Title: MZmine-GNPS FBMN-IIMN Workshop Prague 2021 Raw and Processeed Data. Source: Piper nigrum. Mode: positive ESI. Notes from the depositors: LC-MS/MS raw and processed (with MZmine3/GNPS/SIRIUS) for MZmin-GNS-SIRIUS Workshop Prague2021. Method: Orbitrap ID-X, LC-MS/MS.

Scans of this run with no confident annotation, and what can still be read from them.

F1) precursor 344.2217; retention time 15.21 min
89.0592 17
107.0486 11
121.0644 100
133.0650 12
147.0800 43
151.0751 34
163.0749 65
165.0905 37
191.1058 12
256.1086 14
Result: Tentative composition C21H30NO3+. (p = 0.64).
Peaks:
- m/z 107.0486 C7H7O+
- m/z 121.0644 C8H9O+
- m/z 133.0650 C9H9O+
- m/z 147.0800 C10H11O+
- m/z 151.0751 C9H11O2+
- m/z 163.0749 C10H11O2+
- m/z 165.0905 C10H13O2+
- m/z 191.1058 C12H15O2+
- m/z 256.1086 C16H16O3+•

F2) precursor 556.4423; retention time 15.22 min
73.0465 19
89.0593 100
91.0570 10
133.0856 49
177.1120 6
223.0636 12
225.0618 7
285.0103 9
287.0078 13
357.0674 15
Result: Ion C28H62NO9+, likely [M+NH4]+ of C28H58O9; structure open. (p = 0.88).
Peaks:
- m/z 89.0593 C4H9O2+
- m/z 133.0856 C6H13O3+
- m/z 177.1120 C8H17O4+
Candidates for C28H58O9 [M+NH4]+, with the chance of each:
- Octaethylene glycol monododecyl ether, CCCCCCCCCCCCOCCOCCOCCOCCOCCOCCOCCOCCO: 0.46
- other: 0.54

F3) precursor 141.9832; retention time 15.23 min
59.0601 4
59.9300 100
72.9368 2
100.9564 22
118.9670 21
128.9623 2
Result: Likely inorganic or metal-containing ion. (p = 0.80)

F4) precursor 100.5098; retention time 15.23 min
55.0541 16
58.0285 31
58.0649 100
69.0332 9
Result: No formula scored well. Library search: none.

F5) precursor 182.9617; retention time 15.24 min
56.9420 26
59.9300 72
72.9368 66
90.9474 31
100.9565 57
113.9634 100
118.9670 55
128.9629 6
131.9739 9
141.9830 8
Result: Likely inorganic or metal-containing ion. (p = 0.80)

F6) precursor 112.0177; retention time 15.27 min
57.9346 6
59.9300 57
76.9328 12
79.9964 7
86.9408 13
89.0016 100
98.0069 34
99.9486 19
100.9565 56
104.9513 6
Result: Likely inorganic or metal-containing ion. (p = 0.80)

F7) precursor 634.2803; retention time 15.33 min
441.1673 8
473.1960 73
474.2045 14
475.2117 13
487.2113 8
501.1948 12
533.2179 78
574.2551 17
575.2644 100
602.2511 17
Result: Precursor loses CH4O to 602.2511, C2H4O2 to 574.2551. Candidate ion formulas, none certain: C39H40NO7+ (92% of fragment height); C31H44N3O9S+ (100% of fragment height). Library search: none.

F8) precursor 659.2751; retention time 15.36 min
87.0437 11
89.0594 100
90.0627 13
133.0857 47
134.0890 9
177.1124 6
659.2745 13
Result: Candidate ion formulas, none certain: C27H47O18+ (78% of fragment height). The first would be C27H46O18 as [M+H]+. If C27H47O18+: main product ions: 177.1124 C8H17O4+, 133.0857 C6H13O3+, 89.0594 C4H9O2+, 87.0437 C4H7O2+. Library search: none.

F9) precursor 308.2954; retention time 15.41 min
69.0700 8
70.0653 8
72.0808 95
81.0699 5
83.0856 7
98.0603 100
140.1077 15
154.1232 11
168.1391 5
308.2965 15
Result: Tentatively the lipid FA 16:1 amide of pyrrolidine (C20H37NO, [M+H]+). (p = 0.53).
Peaks:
- m/z 69.0700 C5H9+
- m/z 70.0653 C4H8N+
- m/z 72.0808 C4H10N+
- m/z 81.0699 C6H9+
- m/z 83.0856 C6H11+
- m/z 98.0603 C5H8NO+
- m/z 308.2965 C20H38NO+ (precursor)

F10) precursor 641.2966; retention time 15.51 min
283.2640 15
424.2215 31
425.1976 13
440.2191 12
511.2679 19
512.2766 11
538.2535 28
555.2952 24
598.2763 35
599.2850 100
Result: Precursor loses C2H2O to 599.2850, C3H2O3 to 555.2952. No formula scored well. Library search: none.

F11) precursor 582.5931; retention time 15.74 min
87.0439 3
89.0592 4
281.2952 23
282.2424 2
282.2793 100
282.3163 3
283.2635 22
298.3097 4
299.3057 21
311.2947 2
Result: Ion C36H76N3O2+, likely [M+NH4]+ of C36H72N2O2; structure open. (p = 0.73).
Peaks:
- m/z 281.2952 C18H37N2+
- m/z 282.2793 C18H36NO+
- m/z 283.2635 C18H35O2+
- m/z 299.3057 C18H39N2O+
Candidates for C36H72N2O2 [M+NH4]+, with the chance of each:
- N-[2-(hexadecanoylamino)ethyl]octadecanamide, CCCCCCCCCCCCCCCCCC(=O)NCCNC(=O)CCCCCCCCCCCCCCC: 0.37
- other: 0.63

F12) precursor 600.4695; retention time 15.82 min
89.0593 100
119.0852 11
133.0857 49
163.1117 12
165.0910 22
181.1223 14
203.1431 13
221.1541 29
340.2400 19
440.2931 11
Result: Likely Polidocanol, CCCCCCCCCCCCOCCOCCOCCOCCOCCOCCOCCOCCOCCO or a close isomer (C30H62O10, [M+NH4]+). (p = 0.82).
Peaks:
- m/z 89.0593 C4H9O2+
- m/z 119.0852 C9H11+
- m/z 133.0857 C6H13O3+
- m/z 163.1117 C11H15O+
- m/z 165.0910 C10H13O2+
- m/z 181.1223 C11H17O2+
- m/z 203.1431 C14H19O+
Candidates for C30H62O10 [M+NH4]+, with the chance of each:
- Polidocanol, CCCCCCCCCCCCOCCOCCOCCOCCOCCOCCOCCOCCOCCO: 0.38
- other: 0.62

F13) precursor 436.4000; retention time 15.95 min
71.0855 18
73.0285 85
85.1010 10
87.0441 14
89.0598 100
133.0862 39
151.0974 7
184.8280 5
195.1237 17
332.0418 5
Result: Tentatively 2-[2-[2-(2-hexadecoxyethoxy)ethoxy]ethoxy]ethanol, CCCCCCCCCCCCCCCCOCCOCCOCCOCCO or a related isomer (C24H50O5, [M+NH4]+). (p = 0.65).
Peaks:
- m/z 71.0855 C5H11+
- m/z 73.0285 C3H5O2+
- m/z 85.1010 C6H13+
- m/z 87.0441 C4H7O2+
Candidates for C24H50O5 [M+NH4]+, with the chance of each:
- 2-[2-[2-(2-hexadecoxyethoxy)ethoxy]ethoxy]ethanol, CCCCCCCCCCCCCCCCOCCOCCOCCOCCO: 0.65
- other: 0.35

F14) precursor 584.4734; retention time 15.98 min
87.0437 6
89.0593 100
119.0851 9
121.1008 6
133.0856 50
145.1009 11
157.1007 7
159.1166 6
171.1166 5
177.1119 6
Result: Ion C30H66NO9+, likely [M+NH4]+ of C30H62O9; structure open. This scan alone may not settle the call. (p = 0.89).
Peaks:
- m/z 87.0437 C4H7O2+
- m/z 89.0593 C4H9O2+
- m/z 119.0851 C9H11+
- m/z 121.1008 C9H13+
- m/z 133.0856 C6H13O3+
- m/z 145.1009 C11H13+
- m/z 157.1007 C12H13+
- m/z 159.1166 C12H15+
- m/z 171.1166 C13H15+
- m/z 177.1119 C8H17O4+
Candidates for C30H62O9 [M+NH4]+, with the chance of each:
- CCCCCCCCCCCCCCOCCOCCOCCOCCOCCOCCOCCOCCO: 0.36
- other: 0.64

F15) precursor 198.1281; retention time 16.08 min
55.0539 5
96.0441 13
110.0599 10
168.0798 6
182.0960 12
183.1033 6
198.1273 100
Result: The ion is C14H16N+. (p = 0.99).
Peaks:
- m/z 55.0539 C4H7+
- m/z 168.0798 C12H10N+ loss of C2H6
- m/z 182.0960 C13H12N+ loss of CH4
- m/z 183.1033 C13H13N+•
- m/z 198.1273 C14H16N+ (precursor)
Candidates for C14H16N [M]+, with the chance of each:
- dimethyl(diphenyl)azanium, C[N+](C)(c1ccccc1)c1ccccc1: 0.12
- other: 0.88
